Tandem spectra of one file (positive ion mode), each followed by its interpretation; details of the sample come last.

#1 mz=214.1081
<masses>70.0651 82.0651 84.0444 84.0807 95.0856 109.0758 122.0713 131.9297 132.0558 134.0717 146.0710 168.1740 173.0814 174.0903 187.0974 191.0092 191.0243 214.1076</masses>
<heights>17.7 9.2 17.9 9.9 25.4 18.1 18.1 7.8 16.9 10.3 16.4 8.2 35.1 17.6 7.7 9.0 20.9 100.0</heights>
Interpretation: Ion formula probably C11H12N5+. This scan alone may not settle the call. Estimated probability 0.81. Eluted at 300 s.

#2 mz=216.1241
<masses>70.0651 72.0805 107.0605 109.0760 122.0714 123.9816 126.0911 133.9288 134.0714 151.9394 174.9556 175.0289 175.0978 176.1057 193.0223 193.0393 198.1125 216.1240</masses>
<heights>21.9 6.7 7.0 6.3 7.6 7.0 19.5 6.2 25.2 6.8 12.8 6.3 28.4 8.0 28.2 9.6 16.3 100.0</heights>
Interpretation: Ion formula probably C11H14N5+. This scan alone may not settle the call. Estimated probability 0.78. Eluted at 257 s.

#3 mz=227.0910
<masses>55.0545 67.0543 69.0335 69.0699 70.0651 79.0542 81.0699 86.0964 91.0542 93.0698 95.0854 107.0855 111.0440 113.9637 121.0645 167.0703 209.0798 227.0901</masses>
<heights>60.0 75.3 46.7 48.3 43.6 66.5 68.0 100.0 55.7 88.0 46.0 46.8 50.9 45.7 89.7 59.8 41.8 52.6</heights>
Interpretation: Neutral losses: H2O to 209.0798, C2H4O2 to 167.0703. Small ions: 121.0645 C8H9O+, 93.0698 C7H9+, 81.0699 C6H9+, 79.0542 C6H7+, 67.0543 C5H7+. Eluted at 358 s.

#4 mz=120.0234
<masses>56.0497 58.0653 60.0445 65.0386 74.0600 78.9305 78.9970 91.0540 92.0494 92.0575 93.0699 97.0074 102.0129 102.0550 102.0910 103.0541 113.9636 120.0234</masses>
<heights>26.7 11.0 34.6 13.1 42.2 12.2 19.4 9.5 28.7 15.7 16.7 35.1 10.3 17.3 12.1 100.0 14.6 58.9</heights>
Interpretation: Neutral losses: H2O to 102.0129. Small ions: 60.0445 C2H6NO+. Eluted at 394 s.

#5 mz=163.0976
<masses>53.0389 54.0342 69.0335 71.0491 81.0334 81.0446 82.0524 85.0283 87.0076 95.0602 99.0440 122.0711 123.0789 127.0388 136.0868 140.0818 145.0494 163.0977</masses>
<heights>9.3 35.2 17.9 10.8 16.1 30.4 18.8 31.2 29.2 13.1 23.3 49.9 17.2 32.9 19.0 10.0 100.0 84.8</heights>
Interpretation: Neutral losses: HCN to 136.0868. Small ions: 136.0868 C7H10N3+, 122.0711 C6H8N3+, 95.0602 C5H7N2+, 81.0446 C4H5N2+, 54.0342 C3H4N+. Eluted at 219 s.

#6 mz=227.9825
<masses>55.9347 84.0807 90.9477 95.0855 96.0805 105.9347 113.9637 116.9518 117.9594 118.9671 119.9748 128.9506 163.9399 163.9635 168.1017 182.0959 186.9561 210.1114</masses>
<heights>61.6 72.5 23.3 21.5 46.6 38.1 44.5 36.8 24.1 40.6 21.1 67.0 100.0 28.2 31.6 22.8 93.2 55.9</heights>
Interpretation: Likely inorganic or metal-containing ion. This scan alone may not settle the call. Estimated probability 0.78. Eluted at 357 s.

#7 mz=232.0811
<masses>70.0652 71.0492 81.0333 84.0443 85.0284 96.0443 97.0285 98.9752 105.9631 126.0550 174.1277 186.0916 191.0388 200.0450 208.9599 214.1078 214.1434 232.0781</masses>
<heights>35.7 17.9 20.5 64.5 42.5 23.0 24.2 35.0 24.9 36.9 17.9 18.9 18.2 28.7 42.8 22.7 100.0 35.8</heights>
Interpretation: Main product ions: 85.0284 C4H5O2+, 84.0443 C4H6NO+. Ion formula probably C9H14NO6+. Eluted at 352 s.

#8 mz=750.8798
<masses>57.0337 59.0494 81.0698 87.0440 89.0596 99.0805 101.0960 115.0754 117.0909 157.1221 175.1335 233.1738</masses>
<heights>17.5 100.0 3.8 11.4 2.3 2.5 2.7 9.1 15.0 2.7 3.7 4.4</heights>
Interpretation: Small ions: 117.0909 C6H13O2+, 115.0754 C6H11O2+, 87.0440 C4H7O2+, 59.0494 C3H7O+, 57.0337 C3H5O+. Eluted at 270 s.

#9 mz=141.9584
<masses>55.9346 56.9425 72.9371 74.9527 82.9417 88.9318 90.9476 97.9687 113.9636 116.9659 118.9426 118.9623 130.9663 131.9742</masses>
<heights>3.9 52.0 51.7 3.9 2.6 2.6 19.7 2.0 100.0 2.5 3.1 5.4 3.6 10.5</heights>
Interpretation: Likely inorganic or metal-containing ion. Estimated probability 0.80. Eluted at 419 s.

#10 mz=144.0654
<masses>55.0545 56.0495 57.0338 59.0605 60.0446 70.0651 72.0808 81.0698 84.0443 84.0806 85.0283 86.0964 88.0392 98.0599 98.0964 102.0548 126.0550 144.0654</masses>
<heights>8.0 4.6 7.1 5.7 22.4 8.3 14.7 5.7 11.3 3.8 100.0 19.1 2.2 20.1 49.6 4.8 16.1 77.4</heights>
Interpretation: Composition C6H10NO3+; not identified further. This scan alone may not settle the call. Estimated probability 0.98. Eluted at 292 s.

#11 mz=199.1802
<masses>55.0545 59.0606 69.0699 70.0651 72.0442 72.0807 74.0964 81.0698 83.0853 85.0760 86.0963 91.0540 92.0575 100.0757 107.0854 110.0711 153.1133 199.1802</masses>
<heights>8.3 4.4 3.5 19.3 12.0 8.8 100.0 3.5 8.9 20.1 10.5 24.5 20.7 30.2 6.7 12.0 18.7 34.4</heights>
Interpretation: Likely formula C11H22N2O ([M+H]+, ion C11H23N2O+). Likely class: Organic carbonic acids and derivatives. This scan alone may not settle the call. Estimated probability 0.89. Eluted at 268 s.
Ranked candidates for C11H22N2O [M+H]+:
  3-cyclohexyl-1,1-diethylurea, CCN(CC)C(=O)NC1CCCCC1 (0.18)
  other (0.82)

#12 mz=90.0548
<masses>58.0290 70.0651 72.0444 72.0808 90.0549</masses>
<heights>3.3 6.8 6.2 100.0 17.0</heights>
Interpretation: Composition C3H8NO2+; not identified further. Much of the strong signal is not assigned to this ion. Eluted at 281 s.

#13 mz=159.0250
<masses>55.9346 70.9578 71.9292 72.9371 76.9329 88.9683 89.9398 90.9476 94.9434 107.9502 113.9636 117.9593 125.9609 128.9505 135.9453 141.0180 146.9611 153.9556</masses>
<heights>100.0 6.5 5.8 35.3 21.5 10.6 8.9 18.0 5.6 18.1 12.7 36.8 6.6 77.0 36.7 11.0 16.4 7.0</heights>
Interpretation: Likely inorganic or metal-containing ion. Estimated probability 0.80. Eluted at 372 s.

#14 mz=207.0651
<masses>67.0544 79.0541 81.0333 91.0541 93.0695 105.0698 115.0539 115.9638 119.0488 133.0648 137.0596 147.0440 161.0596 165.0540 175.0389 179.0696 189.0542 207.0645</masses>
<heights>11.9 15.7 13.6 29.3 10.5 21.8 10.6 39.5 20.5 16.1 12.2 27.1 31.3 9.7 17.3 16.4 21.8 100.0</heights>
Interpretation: Main product ions: 161.0596 C10H9O2+, 147.0440 C9H7O2+, 91.0541 C7H7+. Composition C11H11O4+; not identified further. Estimated probability 0.99. Eluted at 371 s.

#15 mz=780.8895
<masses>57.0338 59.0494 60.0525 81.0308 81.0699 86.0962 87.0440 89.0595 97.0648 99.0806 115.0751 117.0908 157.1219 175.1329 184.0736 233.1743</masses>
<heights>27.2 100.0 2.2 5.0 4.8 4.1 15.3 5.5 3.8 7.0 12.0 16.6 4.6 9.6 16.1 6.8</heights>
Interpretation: Small ions: 117.0908 C6H13O2+, 115.0751 C6H11O2+, 87.0440 C4H7O2+, 59.0494 C3H7O+, 57.0338 C3H5O+. Eluted at 254 s.

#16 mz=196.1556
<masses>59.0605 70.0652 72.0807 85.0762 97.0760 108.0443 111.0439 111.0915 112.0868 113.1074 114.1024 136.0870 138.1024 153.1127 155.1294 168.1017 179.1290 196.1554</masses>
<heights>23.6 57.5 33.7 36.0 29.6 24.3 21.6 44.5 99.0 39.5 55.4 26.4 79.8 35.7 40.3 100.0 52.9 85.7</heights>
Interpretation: Ion formula probably C9H18N5+. Estimated probability 0.89. Eluted at 265 s.

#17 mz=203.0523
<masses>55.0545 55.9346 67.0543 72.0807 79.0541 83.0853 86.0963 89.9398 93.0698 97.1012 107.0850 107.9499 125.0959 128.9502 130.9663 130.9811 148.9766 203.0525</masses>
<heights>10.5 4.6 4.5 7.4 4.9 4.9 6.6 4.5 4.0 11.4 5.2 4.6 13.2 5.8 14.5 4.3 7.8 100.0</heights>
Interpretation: Small ions: 79.0541 C6H7+. Eluted at 419 s.

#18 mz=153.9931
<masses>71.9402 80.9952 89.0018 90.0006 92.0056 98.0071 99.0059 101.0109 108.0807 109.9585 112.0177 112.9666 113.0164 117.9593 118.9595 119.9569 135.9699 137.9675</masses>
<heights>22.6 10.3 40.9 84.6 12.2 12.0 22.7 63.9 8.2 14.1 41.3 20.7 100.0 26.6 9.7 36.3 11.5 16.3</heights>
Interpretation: Reads as iron adduct ion (FeC3H6N4+). This scan alone may not settle the call. Estimated probability 0.90. Eluted at 341 s.

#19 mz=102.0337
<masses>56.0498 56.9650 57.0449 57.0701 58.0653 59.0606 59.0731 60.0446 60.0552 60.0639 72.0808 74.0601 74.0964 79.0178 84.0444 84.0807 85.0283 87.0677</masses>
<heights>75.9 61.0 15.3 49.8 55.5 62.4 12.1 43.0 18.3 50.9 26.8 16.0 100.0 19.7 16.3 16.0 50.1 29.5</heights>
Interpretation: Unassigned. Eluted at 334 s.

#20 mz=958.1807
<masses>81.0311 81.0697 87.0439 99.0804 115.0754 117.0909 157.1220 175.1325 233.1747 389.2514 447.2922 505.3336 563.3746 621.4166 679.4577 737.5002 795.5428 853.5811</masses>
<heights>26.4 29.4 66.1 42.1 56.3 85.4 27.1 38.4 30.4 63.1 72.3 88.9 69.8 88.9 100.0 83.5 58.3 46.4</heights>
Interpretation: Small ions: 117.0909 C6H13O2+, 115.0754 C6H11O2+, 99.0804 C6H11O+, 87.0439 C4H7O2+, 81.0697 C6H9+. Eluted at 242 s.

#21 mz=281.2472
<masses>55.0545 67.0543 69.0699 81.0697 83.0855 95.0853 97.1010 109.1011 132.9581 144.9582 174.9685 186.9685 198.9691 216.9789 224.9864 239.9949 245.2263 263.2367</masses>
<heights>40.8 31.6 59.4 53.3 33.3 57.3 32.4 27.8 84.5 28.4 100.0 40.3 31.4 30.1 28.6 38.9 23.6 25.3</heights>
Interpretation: Ion formula probably C18H33O2+. Estimated probability 0.76. Eluted at 426 s.
Ranked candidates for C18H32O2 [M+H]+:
  2-tridecyl-2,3-dihydropyran-6-one, CCCCCCCCCCCCCC1CC=CC(=O)O1 (0.11)
  other (0.89)

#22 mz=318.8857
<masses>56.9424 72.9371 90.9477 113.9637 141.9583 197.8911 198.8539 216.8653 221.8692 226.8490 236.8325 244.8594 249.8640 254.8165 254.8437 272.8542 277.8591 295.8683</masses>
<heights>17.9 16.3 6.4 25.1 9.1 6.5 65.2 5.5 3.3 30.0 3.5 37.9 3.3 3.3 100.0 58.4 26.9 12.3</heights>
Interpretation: Likely inorganic or metal-containing ion. Estimated probability 0.80. Eluted at 378 s.

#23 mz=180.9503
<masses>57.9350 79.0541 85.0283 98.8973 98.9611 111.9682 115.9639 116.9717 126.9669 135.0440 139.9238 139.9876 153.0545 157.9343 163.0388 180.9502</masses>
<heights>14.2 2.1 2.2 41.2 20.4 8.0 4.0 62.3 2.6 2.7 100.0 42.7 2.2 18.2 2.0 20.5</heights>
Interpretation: Likely inorganic or metal-containing ion. Estimated probability 0.80. Eluted at 345 s.

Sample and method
Organism or sample type: Mus musculus
MS platform: Q Exactive
Material: stomach tissue
Method: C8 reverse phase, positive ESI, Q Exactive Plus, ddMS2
Dataset: Mice GIMap Stomach Positive
